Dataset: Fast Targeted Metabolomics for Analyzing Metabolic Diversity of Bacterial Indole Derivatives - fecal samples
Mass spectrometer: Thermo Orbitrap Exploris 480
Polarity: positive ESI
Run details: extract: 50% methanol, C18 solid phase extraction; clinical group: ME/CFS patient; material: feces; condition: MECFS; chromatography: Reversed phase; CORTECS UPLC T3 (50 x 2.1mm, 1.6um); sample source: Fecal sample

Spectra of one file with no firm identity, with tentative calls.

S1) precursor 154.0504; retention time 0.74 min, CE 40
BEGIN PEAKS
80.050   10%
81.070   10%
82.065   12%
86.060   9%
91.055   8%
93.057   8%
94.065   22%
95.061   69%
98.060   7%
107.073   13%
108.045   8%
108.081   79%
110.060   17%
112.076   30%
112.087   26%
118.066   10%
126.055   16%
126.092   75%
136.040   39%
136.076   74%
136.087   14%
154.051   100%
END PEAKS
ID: Ion C7H8NO3+, likely [M+H]+ of C7H7NO3; structure open.

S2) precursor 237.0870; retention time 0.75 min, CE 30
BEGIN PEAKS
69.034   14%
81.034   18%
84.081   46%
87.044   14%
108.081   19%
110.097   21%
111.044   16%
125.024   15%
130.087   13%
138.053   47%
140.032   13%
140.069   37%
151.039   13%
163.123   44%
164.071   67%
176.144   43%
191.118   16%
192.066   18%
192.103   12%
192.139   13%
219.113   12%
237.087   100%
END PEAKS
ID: Ion formula probably C11H13N2O4+.

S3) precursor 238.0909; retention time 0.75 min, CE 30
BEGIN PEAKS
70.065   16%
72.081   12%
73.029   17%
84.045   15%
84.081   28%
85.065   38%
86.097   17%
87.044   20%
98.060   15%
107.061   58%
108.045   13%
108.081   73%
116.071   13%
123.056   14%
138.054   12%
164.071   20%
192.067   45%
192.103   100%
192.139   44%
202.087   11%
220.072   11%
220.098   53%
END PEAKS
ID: Ion formula probably C11H13N2O4+. What was isolated is the M+1 isotope of that ion.

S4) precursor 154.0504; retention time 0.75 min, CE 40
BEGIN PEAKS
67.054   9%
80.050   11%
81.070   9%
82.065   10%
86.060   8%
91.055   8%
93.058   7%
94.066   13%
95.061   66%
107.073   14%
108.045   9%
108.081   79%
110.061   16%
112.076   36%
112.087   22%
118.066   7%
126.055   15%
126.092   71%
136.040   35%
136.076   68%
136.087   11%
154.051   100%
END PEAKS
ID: Ion C7H8NO3+, likely [M+H]+ of C7H7NO3; structure open.

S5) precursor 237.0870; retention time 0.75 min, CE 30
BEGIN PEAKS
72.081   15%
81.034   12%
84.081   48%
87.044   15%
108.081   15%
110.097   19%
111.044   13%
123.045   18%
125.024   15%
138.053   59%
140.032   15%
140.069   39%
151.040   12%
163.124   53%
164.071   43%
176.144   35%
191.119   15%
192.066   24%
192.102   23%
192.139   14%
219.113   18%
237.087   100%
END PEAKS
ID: Ion formula probably C11H13N2O4+.

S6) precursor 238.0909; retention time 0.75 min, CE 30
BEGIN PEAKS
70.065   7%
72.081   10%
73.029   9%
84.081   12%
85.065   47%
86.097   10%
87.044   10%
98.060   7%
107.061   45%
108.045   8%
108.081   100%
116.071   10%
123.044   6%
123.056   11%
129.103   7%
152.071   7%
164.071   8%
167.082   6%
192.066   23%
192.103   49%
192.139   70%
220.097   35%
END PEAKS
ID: Ion formula probably C11H13N2O4+. What was isolated is the M+1 isotope of that ion.

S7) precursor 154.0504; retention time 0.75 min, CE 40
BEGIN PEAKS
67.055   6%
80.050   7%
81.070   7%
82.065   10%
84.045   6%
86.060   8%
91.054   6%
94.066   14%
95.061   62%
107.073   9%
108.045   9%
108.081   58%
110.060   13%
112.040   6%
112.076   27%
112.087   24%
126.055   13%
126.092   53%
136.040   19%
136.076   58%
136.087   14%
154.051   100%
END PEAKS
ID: Ion C7H8NO3+, likely [M+H]+ of C7H7NO3; structure open.

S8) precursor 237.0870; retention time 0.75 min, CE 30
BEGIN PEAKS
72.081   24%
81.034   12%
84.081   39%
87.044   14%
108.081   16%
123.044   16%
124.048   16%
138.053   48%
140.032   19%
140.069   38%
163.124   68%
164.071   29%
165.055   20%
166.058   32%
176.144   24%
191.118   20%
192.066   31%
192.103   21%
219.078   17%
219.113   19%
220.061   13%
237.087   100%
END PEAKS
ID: Ion formula probably C11H13N2O4+.

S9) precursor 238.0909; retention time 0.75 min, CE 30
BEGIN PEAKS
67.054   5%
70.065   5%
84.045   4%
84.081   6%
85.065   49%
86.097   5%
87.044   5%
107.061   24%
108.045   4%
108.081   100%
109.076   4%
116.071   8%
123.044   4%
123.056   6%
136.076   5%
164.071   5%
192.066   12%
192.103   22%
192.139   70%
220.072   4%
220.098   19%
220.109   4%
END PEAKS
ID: Ion formula probably C11H13N2O4+. What was isolated is the M+1 isotope of that ion.

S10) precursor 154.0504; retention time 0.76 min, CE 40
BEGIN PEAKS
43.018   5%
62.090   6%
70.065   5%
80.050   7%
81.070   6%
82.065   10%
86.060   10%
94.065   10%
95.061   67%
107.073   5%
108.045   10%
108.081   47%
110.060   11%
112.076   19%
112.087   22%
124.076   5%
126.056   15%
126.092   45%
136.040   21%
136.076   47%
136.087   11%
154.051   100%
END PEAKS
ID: Ion C7H8NO3+, likely [M+H]+ of C7H7NO3; structure open.

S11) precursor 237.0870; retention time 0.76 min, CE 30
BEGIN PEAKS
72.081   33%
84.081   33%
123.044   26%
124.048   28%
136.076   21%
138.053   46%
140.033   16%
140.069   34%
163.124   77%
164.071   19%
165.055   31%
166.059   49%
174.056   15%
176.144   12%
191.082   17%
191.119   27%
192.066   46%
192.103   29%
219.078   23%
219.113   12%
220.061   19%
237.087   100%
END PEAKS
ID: Ion formula probably C11H13N2O4+. This scan alone may not settle the call.

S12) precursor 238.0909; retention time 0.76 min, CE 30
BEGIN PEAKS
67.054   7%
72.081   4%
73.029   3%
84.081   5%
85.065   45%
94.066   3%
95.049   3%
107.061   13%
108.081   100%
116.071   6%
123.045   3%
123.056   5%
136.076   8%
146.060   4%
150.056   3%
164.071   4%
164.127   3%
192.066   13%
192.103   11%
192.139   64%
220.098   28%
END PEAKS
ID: Ion formula probably C11H13N2O4+. What was isolated is the M+1 isotope of that ion.

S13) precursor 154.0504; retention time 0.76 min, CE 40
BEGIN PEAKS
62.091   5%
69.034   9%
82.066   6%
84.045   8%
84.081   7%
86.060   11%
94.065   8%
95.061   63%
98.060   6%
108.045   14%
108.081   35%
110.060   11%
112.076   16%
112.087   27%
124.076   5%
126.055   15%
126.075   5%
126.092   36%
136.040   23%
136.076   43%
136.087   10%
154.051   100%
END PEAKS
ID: Ion C7H8NO3+, likely [M+H]+ of C7H7NO3; structure open.

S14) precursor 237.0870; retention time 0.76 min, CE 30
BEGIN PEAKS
72.081   23%
84.081   12% = C5H10N+
94.066   14% = C6H8N+
123.044   20% = C7H7O2+
124.048   16%
136.076   41% = C8H10NO+
138.053   24%
140.069   16%
146.061   21% = C9H8NO+ loss of C2H5NO3
163.124   54%
164.071   13% = C9H10NO2+ loss of C2H3NO2
165.055   21% = C9H9O3+ loss of C2H4N2O
166.059   41%
174.056   23% = C10H8NO2+ loss of CH5NO2
191.082   12% = C10H11N2O2+ loss of CH2O2
191.119   16%
192.066   49% = C10H10NO3+ loss of CH3NO
192.103   20%
202.051   11% = C11H8NO3+ loss of H2O + NH3
219.077   39% = C11H11N2O3+ loss of H2O
220.061   11% = C11H10NO4+ loss of NH3
237.087   100% = C11H13N2O4+ precursor
END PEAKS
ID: Ion formula probably C11H13N2O4+. This scan alone may not settle the call.

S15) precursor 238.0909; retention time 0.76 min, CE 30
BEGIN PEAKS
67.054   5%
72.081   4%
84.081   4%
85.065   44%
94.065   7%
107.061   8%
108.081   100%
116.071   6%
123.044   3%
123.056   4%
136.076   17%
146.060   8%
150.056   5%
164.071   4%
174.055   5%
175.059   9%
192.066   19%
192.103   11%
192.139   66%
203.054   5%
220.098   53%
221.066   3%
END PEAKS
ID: Ion formula probably C11H13N2O4+. What was isolated is the M+1 isotope of that ion.
